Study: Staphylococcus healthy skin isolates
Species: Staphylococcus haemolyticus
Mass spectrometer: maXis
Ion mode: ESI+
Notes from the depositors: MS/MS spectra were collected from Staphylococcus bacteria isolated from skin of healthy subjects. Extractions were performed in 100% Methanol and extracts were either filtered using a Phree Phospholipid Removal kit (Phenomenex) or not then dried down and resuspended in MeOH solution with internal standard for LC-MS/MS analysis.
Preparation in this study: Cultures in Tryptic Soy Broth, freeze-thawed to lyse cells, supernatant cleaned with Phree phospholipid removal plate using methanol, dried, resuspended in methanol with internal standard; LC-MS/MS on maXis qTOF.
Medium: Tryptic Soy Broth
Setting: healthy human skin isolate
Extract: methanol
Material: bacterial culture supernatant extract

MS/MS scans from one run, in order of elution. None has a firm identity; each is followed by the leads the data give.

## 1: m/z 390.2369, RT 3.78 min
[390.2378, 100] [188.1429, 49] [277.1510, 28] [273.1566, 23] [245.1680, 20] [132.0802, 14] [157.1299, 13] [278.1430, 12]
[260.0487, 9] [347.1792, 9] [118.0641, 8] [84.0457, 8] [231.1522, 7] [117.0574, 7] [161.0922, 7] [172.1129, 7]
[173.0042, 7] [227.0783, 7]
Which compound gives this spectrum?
Best ion formula, uncertain: C21H32N3O4+. A better scan would help confirm this. (p = 0.76).
Peak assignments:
  84.0457 = C4H6NO+
  118.0641 = C8H8N+
  132.0802 = C9H10N+
  161.0922 = C6H13N2O3+
  172.1129 = C12H14N+
  188.1429 = C13H18N+
  273.1566 = C16H21N2O2+
  277.1510 = C15H21N2O3+
  390.2378 = C21H32N3O4+ (precursor)

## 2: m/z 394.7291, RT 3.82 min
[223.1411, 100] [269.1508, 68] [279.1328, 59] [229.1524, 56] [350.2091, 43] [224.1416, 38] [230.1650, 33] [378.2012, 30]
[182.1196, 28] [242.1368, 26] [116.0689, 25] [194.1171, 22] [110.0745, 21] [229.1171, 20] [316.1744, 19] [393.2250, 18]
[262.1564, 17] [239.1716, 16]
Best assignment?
Low-mass fragments fit 116.0689 C5H10NO2+.

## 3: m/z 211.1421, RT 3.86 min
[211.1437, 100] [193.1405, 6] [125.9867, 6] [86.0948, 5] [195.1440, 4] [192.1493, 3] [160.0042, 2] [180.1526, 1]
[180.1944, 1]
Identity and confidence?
Best ion formula, uncertain: C11H19N2O2+. A better scan would help confirm this.

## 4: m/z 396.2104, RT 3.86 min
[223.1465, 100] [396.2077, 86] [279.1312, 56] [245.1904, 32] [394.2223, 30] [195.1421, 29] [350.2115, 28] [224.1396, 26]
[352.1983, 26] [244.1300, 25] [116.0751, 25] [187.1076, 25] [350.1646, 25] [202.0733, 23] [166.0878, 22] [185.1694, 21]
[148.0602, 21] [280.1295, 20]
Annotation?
Likely formula C19H29N3O6 ([M+H]+, ion C19H30N3O6+). A better scan would help confirm this. (p = 0.84).
Peak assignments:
  148.0602 = C5H10NO4+
  166.0878 = C9H12NO2+
  187.1076 = C8H15N2O3+
  223.1465 = C17H19+
  224.1396 = C11H18N3O2+
  245.1904 = C17H25O+
  279.1312 = C14H19N2O4+
  396.2077 = C19H30N3O6+ (precursor)

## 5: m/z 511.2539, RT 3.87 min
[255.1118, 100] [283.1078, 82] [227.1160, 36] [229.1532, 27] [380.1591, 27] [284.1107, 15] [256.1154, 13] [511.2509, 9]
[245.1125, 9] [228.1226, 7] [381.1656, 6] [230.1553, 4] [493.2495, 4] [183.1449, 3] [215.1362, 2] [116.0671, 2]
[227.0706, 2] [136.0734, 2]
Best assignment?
Best ion formula, uncertain: C27H35N4O6+. (p = 0.64).
Peak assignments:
  228.1226 = C11H18NO4+
  229.1532 = C11H21N2O3+
  245.1125 = C10H17N2O5+
  255.1118 = C15H15N2O2+
  283.1078 = C16H15N2O3+
  380.1591 = C21H22N3O4+
  381.1656 = C23H25O5+
  493.2495 = C27H33N4O5+
  511.2509 = C27H35N4O6+ (precursor)

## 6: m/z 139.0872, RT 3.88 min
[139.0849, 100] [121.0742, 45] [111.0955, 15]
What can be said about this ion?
Likely formula C7H10N2O ([M+H]+, ion C7H11N2O+). A better scan would help confirm this. (p = 0.80).
Peak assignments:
  121.0742 = C7H9N2+
  139.0849 = C7H11N2O+ (precursor)

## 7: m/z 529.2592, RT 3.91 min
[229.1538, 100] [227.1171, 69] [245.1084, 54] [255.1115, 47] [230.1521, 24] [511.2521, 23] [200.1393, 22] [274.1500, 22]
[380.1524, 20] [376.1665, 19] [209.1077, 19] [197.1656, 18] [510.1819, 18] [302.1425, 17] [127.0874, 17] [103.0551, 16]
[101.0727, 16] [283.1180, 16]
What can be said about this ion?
Best ion formula, uncertain: C27H37N4O7+. Another ion of the same compound would help confirm this. (p = 0.62).
Peak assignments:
  103.0551 = C8H7+
  127.0874 = C6H11N2O+
  197.1656 = C11H21N2O+
  200.1393 = C9H18N3O2+
  209.1077 = C14H13N2+
  227.1171 = C14H15N2O+
  229.1538 = C11H21N2O3+
  255.1115 = C15H15N2O2+
  511.2521 = C27H35N4O6+

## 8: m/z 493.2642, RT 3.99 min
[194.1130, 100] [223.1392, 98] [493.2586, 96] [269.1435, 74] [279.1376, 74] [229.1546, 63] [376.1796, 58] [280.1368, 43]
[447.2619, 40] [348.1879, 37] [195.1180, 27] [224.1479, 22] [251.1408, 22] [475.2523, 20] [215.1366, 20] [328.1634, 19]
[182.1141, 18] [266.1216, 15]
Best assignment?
Likely formula C24H36N4O7 ([M+H]+, ion C24H37N4O7+). A better scan would help confirm this. (p = 0.81).
Peak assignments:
  182.1141 = C5H16N3O4+
  194.1130 = C6H16N3O4+
  215.1366 = C10H19N2O3+
  223.1392 = C7H19N4O4+
  224.1479 = C9H22NO5+
  229.1546 = C11H21N2O3+
  266.1216 = C10H20NO7+
  269.1435 = C8H21N4O6+
  280.1368 = C11H22NO7+
  328.1634 = C18H22N3O3+
  447.2619 = C23H35N4O5+
  475.2523 = C24H35N4O6+

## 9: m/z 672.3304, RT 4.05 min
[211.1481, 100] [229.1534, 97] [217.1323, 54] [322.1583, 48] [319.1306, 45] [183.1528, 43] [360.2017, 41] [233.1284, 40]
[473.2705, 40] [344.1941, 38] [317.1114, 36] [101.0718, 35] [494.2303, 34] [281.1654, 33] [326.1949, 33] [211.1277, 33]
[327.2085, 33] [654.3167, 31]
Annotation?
Mass differences fit H2O to 654.3167. Low-mass fragments fit 101.0718 C4H9N2O+.

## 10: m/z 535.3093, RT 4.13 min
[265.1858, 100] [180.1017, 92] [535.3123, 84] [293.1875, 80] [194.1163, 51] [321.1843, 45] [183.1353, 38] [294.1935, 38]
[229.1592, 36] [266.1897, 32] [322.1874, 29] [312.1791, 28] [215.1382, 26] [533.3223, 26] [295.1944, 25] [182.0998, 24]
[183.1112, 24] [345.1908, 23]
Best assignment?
No annotation.

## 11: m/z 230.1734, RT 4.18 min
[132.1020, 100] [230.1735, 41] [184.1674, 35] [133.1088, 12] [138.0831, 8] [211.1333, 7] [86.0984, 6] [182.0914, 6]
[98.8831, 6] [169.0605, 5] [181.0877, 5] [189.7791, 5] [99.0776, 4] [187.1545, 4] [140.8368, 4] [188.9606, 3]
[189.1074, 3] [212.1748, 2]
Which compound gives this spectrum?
Likely formula C12H23NO3 ([M+H]+, ion C12H24NO3+). Likely class: Carboxylic acids and derivatives. A better scan would help confirm this. (p = 0.92).
Peak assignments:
  132.1020 = C6H14NO2+
  184.1674 = C11H22NO+
  230.1735 = C12H24NO3+ (precursor)

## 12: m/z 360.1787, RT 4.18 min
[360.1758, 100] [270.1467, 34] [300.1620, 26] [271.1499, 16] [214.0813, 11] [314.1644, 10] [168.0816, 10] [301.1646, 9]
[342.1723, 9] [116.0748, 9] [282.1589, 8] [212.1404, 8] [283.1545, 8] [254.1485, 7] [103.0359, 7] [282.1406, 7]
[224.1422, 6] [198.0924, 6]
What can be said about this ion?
Best ion formula, uncertain: C20H26NO5+. A better scan would help confirm this. (p = 0.78).
Peak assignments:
  168.0816 = C12H10N+
  198.0924 = C13H12NO+
  224.1422 = C16H18N+
  270.1467 = C17H20NO2+
  283.1545 = C15H23O5+
  300.1620 = C18H22NO3+
  342.1723 = C20H24NO4+
  360.1758 = C20H26NO5+ (precursor)

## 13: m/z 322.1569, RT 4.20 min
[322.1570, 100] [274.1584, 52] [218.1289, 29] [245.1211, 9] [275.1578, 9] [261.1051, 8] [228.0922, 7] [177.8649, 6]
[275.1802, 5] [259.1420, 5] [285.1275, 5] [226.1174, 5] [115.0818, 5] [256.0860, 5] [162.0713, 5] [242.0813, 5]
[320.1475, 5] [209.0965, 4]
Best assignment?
Candidate ion formulas, none certain: C16H24N3O2S+, score 0.18.

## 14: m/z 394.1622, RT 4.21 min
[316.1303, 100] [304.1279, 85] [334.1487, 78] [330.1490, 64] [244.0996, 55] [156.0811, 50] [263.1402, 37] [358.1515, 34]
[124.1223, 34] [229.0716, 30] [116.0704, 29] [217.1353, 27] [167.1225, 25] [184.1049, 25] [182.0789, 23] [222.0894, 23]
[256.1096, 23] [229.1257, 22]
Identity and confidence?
Mass differences fit CH2O2 + H2O to 330.1490. Low-mass fragments fit 116.0704 C5H10NO2+.

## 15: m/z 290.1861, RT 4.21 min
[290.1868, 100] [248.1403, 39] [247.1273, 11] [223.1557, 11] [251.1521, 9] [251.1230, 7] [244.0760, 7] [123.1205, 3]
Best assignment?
Candidate ion formulas, none certain: C14H29NO3P+, score 0.09. Mass differences fit C3H6 to 248.1403.

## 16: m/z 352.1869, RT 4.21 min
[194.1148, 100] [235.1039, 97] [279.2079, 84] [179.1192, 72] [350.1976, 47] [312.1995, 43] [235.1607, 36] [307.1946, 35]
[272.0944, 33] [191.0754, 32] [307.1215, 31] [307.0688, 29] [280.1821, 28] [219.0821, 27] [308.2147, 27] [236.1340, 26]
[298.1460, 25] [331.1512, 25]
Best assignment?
Ion formula C20H27NNaO3+; adduct and structure open. Another ion of the same compound would help confirm this. Much of the strong signal is not assigned to this ion.

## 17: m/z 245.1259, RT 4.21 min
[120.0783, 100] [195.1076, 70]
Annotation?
Best ion formula, uncertain: C14H17N2O2+. A better scan would help confirm this.

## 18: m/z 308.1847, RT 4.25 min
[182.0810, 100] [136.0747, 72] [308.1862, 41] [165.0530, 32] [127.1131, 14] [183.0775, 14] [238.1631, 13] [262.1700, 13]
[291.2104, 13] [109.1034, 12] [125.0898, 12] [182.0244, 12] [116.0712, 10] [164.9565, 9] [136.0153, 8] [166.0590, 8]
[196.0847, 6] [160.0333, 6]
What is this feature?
[M+H]+ of C17H25NO4; a weak lead is Tyr-C8:0, CCCCCCCC(=O)NC(Cc1ccc(O)cc1)C(=O)O or something close to it. A better scan would help confirm this. (p = 0.54).
Ranked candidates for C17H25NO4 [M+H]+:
  Tyr-C8:0, CCCCCCCC(=O)NC(Cc1ccc(O)cc1)C(=O)O, p=0.17
  something else, p=0.83
Peak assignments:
  116.0712 = C5H10NO2+
  127.1131 = C8H15O+
  136.0747 = C8H10NO+
  165.0530 = C9H9O3+
  182.0810 = C9H12NO3+
  308.1862 = C17H26NO4+ (precursor)

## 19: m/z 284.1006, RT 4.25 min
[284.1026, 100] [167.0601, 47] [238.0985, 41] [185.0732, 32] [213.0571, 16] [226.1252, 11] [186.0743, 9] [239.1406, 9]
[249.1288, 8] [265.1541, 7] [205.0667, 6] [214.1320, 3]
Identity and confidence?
Best ion formula, uncertain: C15H14N3O3+. A better scan would help confirm this.

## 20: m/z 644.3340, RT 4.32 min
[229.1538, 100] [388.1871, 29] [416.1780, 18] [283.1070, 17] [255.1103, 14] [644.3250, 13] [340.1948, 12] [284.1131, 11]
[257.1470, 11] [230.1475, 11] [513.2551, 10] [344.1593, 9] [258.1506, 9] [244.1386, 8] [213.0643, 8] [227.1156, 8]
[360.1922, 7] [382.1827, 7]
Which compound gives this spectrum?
Best ion formula, uncertain: C31H46N7O8+. Another ion of the same compound would help confirm this. (p = 0.54).
Peak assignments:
  213.0643 = C12H9N2O2+
  229.1538 = C11H21N2O3+
  230.1475 = C10H20N3O3+
  283.1070 = C16H15N2O3+

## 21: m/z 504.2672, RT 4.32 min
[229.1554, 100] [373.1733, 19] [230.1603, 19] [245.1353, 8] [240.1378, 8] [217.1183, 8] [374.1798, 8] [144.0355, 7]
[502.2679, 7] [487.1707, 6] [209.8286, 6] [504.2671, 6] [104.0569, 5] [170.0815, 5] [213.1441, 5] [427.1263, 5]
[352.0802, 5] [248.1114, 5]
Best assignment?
Best ion formula, uncertain: C26H38N3O7+. A better scan would help confirm this. (p = 0.79).
Ranked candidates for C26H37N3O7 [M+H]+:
  CCC(C)C(NC(=O)C1CCCN1C(=O)C(NC(=O)c1ccccc1OC(C)=O)C(C)CC)C(=O)O, p=0.10
  something else, p=0.90
Peak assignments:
  170.0815 = C8H12NO3+
  217.1183 = C9H17N2O4+
  229.1554 = C11H21N2O3+
  240.1378 = C16H18NO+
  245.1353 = C12H21O5+
  248.1114 = C10H18NO6+
  373.1733 = C20H25N2O5+
  504.2671 = C26H38N3O7+ (precursor)

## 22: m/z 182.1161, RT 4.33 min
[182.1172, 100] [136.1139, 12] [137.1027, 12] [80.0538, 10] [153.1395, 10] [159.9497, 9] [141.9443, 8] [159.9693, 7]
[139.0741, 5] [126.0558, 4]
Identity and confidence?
Best ion formula, uncertain: C10H16NO2+. A better scan would help confirm this.

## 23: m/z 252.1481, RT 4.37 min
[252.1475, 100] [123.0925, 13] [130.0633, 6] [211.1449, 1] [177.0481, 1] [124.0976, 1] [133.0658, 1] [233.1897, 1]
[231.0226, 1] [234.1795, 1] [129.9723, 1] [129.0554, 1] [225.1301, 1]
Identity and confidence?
Likely formula C16H17N3 ([M+H]+, ion C16H18N3+). A better scan would help confirm this. (p = 0.82).
Peak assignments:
  123.0925 = C7H11N2+
  130.0633 = C9H8N+
  252.1475 = C16H18N3+ (precursor)

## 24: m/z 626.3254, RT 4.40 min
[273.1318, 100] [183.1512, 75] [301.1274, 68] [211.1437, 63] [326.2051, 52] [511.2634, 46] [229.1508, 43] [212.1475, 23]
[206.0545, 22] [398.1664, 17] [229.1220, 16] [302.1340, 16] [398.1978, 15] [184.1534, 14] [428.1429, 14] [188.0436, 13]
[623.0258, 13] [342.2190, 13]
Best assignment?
Likely formula C31H43N7O7 ([M+H]+, ion C31H44N7O7+). A better scan would help confirm this. (p = 0.85).
Peak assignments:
  206.0545 = C9H8N3O3+
  211.1437 = C11H19N2O2+
  398.1978 = C23H28NO5+
  428.1429 = C21H22N3O7+

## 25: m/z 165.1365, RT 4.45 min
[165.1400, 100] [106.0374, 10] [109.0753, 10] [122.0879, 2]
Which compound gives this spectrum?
Best ion formula, uncertain: C10H17N2+. A better scan would help confirm this.
